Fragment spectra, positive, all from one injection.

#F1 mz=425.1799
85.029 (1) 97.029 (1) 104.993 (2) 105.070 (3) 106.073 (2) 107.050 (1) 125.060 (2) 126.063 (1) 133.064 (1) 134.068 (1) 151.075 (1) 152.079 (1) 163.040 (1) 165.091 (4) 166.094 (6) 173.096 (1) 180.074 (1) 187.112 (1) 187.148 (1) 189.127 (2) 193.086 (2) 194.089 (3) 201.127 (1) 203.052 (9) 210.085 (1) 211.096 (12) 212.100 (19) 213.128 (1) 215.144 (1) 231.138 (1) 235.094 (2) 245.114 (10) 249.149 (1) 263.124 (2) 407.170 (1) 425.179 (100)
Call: The ion is C21H29O9+. This scan alone may not settle the call. Observed at 193 s.

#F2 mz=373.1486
79.055 (9)[C6H7+] 81.070 (10)[C6H9+] 97.029 (5)[C5H5O2+] 97.065 (4)[C6H9O+] 105.070 (52)[C8H9+] 107.050 (9)[C7H7O+] 117.070 (5)[C9H9+] 119.086 (4) 125.060 (38)[C7H9O2+] 133.065 (21)[C9H9O+] 135.081 (6)[C9H11O+] 141.817 (3) 145.065 (4) 149.060 (8)[C9H9O2+] 151.039 (4) 151.075 (17)[C9H11O2+] 159.044 (4) 163.075 (3) 165.091 (96)[C10H13O2+] 167.208 (3) 177.055 (8)[C10H9O3+] 177.091 (3) 179.071 (6)[C10H11O3+] 181.050 (8)[C9H9O4+] 191.070 (22)[C11H11O3+] 193.086 (41)[C11H13O3+] 195.067 (3) 195.101 (9)[C11H15O3+] 211.096 (100)[C11H15O4+] 251.057 (7) 279.018 (5) 294.873 (3) 297.029 (4) 304.356 (3) 343.118 (4) 373.147 (12)[C17H25O9+ (precursor)]
Call: Ion C17H25O9+, likely [M+H]+ of C17H24O9; structure open. Confidence 0.71. Observed at 197 s.

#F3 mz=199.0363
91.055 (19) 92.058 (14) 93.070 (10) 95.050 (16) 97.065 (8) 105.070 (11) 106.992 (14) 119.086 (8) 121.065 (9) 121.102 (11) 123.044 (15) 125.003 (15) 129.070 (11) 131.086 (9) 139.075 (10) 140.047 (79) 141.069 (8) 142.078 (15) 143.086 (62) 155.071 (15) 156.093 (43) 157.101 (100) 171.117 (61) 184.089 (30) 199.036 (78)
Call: Best ion formula, uncertain: C10H8NaO3+. May be an in-source fragment. Observed at 198 s.

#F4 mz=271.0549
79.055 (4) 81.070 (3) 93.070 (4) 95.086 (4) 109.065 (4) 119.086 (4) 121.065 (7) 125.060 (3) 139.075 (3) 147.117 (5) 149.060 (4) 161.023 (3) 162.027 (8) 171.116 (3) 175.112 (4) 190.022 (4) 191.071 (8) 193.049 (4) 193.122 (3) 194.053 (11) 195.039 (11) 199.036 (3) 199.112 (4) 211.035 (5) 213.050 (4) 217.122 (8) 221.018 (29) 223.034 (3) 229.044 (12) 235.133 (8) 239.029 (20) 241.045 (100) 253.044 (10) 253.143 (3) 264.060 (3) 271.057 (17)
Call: Neutral losses: H2O to 253.044, CH2O to 241.045, CH4O to 239.029, C2H2O to 229.044. Tentative formulas, best first: C13H16ClO2S+ (score 0.19, explains 56%). Observed at 201 s.

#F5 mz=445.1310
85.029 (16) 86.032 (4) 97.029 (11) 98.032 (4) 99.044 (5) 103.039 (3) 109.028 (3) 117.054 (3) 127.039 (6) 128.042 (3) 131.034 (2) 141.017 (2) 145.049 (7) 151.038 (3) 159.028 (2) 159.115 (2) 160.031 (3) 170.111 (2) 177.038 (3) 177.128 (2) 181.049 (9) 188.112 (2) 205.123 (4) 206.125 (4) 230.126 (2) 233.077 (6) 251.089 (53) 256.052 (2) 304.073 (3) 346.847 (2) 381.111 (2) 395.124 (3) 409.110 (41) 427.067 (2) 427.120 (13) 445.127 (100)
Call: Neutral losses: 2 H2O to 409.110. Low-mass fragments fit 109.028 C6H5O2+, 103.039 C4H7O3+, 99.044 C5H7O2+, 97.029 C5H5O2+, 85.029 C4H5O2+. Observed at 189 s.

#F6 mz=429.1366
85.029 (2)[C4H5O2+] 86.032 (1) 86.097 (1) 97.029 (3)[C5H5O2+] 98.032 (1) 105.071 (1) 115.039 (1) 117.070 (1) 128.043 (1) 145.065 (1) 151.039 (2)[C8H7O3+] 159.117 (1) 173.045 (1) 177.091 (2)[C11H13O2+] 185.042 (1) 195.102 (2)[C11H15O3+] 203.053 (1) 214.132 (1) 217.047 (6)[C10H10NaO4+] 217.083 (1)[C11H14NaO3+] 217.159 (1) 231.062 (1) 232.141 (1) 235.094 (29)[C11H16NaO4+] 249.074 (1)[C11H14NaO5+] 250.153 (1) 251.089 (9)[C11H16NaO5+] 263.089 (1) 267.085 (1) 311.953 (1) 365.120 (4)[C16H22NaO8+] 385.945 (1) 393.115 (30) 411.125 (5) 429.136 (100)[C17H26NaO11+ (precursor)]
Call: Ion C17H26NaO11+, likely [M+Na]+ of C17H26O11; structure open. This scan alone may not settle the call. Confidence 0.87. Observed at 186 s.

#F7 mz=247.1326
131.085 (2) 142.078 (2) 143.085 (2) 145.101 (1) 155.085 (2) 156.093 (1) 157.101 (5)[C12H13+] 158.109 (1) 159.080 (1) 159.117 (4) 167.085 (2) 168.093 (2) 169.101 (1) 171.080 (2) 171.117 (2) 172.088 (2) 173.096 (1) 173.132 (4)[C13H17+] 174.104 (1) 175.111 (1) 181.065 (2) 181.101 (1) 183.117 (7)[C14H15+] 184.088 (2) 185.096 (11)[C13H13O+] 186.104 (25)[C13H14O+•] 187.111 (7)[C13H15O+] 189.127 (4)[C13H17O+] 193.101 (7)[C15H13+] 196.088 (16)[C14H12O+•] 199.111 (16)[C14H15O+] 201.127 (5)[C14H17O+] 211.111 (100)[C15H15O+] 217.122 (6)[C14H17O2+] 229.122 (9)[C15H17O2+] 247.132 (4)[C15H19O3+ (precursor)]
Call: Ion C15H19O3+, likely [M+H]+ of C15H18O3; structure open. Confidence 0.82. Observed at 188 s.
Possible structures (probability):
Irofulven, CC1=C(CO)C2=C(C)C3(CC3)C(C)(O)C(=O)C2=C1 as [M+H]+ 0.47
Cc1cc2c(c(C)c1CCO)C(=O)C(C)(CO)C2O as [M+H-H2O]+ 0.07
CC1=C(CO)C=C2C(=O)C(C)(O)C3(CC3)C(C)=C21 as [M+H]+ 0.04
something else 0.42

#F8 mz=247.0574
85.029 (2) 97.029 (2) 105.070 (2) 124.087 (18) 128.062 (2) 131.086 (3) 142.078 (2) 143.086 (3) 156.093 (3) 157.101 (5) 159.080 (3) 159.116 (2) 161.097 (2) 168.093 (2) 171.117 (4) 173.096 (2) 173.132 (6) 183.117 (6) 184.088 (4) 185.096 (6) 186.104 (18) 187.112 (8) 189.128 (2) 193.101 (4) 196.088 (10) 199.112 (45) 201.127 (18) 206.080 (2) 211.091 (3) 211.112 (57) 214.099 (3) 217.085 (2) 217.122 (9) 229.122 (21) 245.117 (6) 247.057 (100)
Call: The ion is C11H12NaO5+. This scan alone may not settle the call. Observed at 187 s.

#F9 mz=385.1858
81.070 (2) 83.050 (4) 85.029 (3) 85.065 (2) 95.086 (6)[C7H11+] 97.029 (22)[C5H5O2+] 105.070 (7)[C8H9+] 107.086 (6)[C8H11+] 109.065 (2) 115.039 (2) 119.086 (6)[C9H11+] 121.101 (4)[C9H13+] 123.081 (23)[C8H11O+] 123.117 (2) 133.065 (4) 133.101 (4)[C10H13+] 137.096 (2) 143.034 (2) 145.101 (4) 147.080 (3) 147.117 (7)[C11H15+] 149.096 (20)[C10H13O+] 151.075 (22)[C9H11O2+] 161.044 (3) 161.096 (2) 161.132 (18)[C12H17+] 165.127 (11)[C11H17O+] 171.117 (10)[C13H15+] 174.104 (2) 179.143 (6)[C12H19O+] 189.127 (76)[C13H17O+] 199.036 (4) 207.138 (100)[C13H19O2+] 225.148 (8)[C13H21O3+] 231.063 (9) 235.133 (3)
Call: Ion C19H29O8+, likely [M+H]+ of C19H28O8; structure open. Confidence 0.75. Observed at 200 s.

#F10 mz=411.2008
85.029 (9)[C4H5O2+] 97.029 (4)[C5H5O2+] 119.086 (5)[C9H11+] 127.039 (3) 133.101 (4)[C10H13+] 135.080 (5)[C9H11O+] 143.085 (3) 145.101 (4)[C11H13+] 147.080 (6)[C10H11O+] 157.101 (4)[C12H13+] 159.117 (12)[C12H15+] 161.096 (15)[C11H13O+] 161.132 (6)[C12H17+] 171.117 (6)[C13H15+] 173.096 (10)[C12H13O+] 173.132 (6)[C13H17+] 174.104 (13)[C12H14O+•] 175.112 (9)[C12H15O+] 177.127 (8)[C12H17O+] 185.132 (5)[C14H17+] 187.112 (10)[C13H15O+] 189.127 (100)[C13H17O+] 198.104 (5) 199.036 (3) 201.127 (16)[C14H17O+] 203.052 (4) 203.143 (6)[C14H19O+] 213.127 (19)[C15H17O+] 215.143 (5)[C15H19O+] 219.138 (11)[C14H19O2+] 231.063 (10) 231.138 (18)[C15H19O2+] 233.153 (4) 235.094 (6) 249.148 (48)[C15H21O3+] 411.198 (3)[C21H31O8+ (precursor)]
Call: Ion C21H31O8+, likely [M+H]+ of C21H30O8; structure open. Confidence 0.77. Observed at 190 s.

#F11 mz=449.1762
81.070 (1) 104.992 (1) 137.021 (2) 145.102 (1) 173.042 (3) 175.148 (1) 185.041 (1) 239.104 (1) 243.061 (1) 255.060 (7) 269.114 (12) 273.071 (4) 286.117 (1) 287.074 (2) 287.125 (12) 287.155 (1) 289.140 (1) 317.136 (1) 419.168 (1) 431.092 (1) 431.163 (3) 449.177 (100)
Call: Ion C21H30NaO9+, likely [M+Na]+ of C21H30O9; structure open. Observed at 187 s.

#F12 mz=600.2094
81.034 (1) 85.029 (4)[C4H5O2+] 87.008 (1) 97.029 (2) 100.022 (1) 105.019 (1) 109.029 (2) 122.027 (20)[C3H8NO2S+] 127.039 (4) 145.050 (1) 146.027 (3) 159.029 (2) 164.037 (1) 170.109 (2) 185.132 (5)[C14H17+] 187.111 (2) 198.104 (2) 201.127 (1) 211.096 (1) 212.037 (2) 213.127 (80)[C15H17O+] 215.142 (2) 216.114 (1) 231.138 (100)[C15H19O2+] 249.112 (10)[C14H17O4+] 352.157 (11)[C18H26NO4S+] 370.079 (3) 600.206 (1)[C27H38NO12S+ (precursor)]
Call: Best ion formula, uncertain: C27H38NO12S+. Confidence 0.53. Observed at 189 s.

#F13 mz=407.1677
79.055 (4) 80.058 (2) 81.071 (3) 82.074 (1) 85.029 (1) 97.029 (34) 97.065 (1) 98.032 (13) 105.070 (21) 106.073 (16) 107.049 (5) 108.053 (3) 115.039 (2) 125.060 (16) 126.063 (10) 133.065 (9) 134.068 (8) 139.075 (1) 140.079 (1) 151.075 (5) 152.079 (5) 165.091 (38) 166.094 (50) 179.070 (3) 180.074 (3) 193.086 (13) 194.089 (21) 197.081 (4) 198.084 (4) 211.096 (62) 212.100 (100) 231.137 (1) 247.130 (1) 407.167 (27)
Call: The ion is C19H28NaO8+. Another ion of the same compound would help confirm this. Observed at 201 s.

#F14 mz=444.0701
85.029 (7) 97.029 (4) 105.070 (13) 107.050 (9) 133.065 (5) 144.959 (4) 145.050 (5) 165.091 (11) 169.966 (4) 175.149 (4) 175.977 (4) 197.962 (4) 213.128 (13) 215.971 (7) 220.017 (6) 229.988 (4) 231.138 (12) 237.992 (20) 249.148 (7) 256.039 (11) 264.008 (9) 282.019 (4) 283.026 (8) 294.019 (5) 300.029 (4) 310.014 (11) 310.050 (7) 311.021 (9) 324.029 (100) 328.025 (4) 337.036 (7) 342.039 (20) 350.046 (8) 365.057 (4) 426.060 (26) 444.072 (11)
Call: Reads as iron adduct ion (FeC17H24O10+). Confidence 0.55. Observed at 196 s.

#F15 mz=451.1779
127.036 (2)[C4H8NaO3+] 143.031 (1) 151.001 (1) 155.032 (1) 163.000 (4) 170.109 (1) 171.026 (1) 173.042 (6)[C5H10NaO5+] 181.011 (1) 188.152 (1) 199.115 (1) 205.084 (3) 214.099 (1) 215.053 (2) 229.069 (2)[C8H14NaO6+] 229.122 (12)[C15H17O2+] 233.079 (1) 251.088 (1) 261.057 (1) 269.063 (2) 269.100 (1) 275.163 (1) 287.074 (13)[C10H16NaO8+] 287.109 (2) 301.090 (1) 313.053 (2) 331.063 (1) 355.137 (2) 373.147 (3)[C15H26NaO9+] 375.161 (2) 383.132 (5) 391.177 (1) 401.141 (45) 419.152 (10) 433.168 (11)[C17H30NaO11+] 451.179 (100)[C17H32NaO12+ (precursor)]
Call: Best ion formula, uncertain: C17H32NaO12+. Another ion of the same compound would help confirm this. Confidence 0.65. Observed at 191 s.

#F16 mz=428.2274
85.029 (2) 97.029 (1) 143.085 (2) 157.101 (5)[C12H13+] 170.109 (3) 171.117 (3) 173.044 (2) 185.132 (10)[C14H17+] 187.111 (1) 195.117 (2) 198.104 (12)[C14H14O+•] 201.127 (9)[C14H17O+] 213.127 (100)[C15H17O+] 219.138 (2) 231.138 (59)[C15H19O2+] 249.148 (83)[C15H21O3+]
Call: Tentatively Pteroside D, Cc1cc2c(c(C)c1CCOC1OC(CO)C(O)C(O)C1O)C(=O)C(C)(C)C2O or a related isomer (C21H30O8, [M+NH4]+). Confidence 0.50. Observed at 198 s.
Possible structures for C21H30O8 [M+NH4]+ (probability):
Pteroside D, Cc1cc2c(c(C)c1CCOC1OC(CO)C(O)C(O)C1O)C(=O)C(C)(C)C2O 0.31
Pteroside A, Cc1cc2c(c(C)c1CCOC1OC(CO)C(O)C(O)C1O)C(=O)C(C)(CO)C2 0.24
Cc1cc2c(c(CO)c1CCOC1OC(CO)C(O)C(O)C1O)C(=O)C(C)C2C 0.04
something else 0.41

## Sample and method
Species: Stachytarpheta cayennensis
Acquired on: Q Exactive
Material: plant
Latitude and longitude as deposited: 21.63 N, 158.04 W
Extract: methanol-water (4:1)
Method: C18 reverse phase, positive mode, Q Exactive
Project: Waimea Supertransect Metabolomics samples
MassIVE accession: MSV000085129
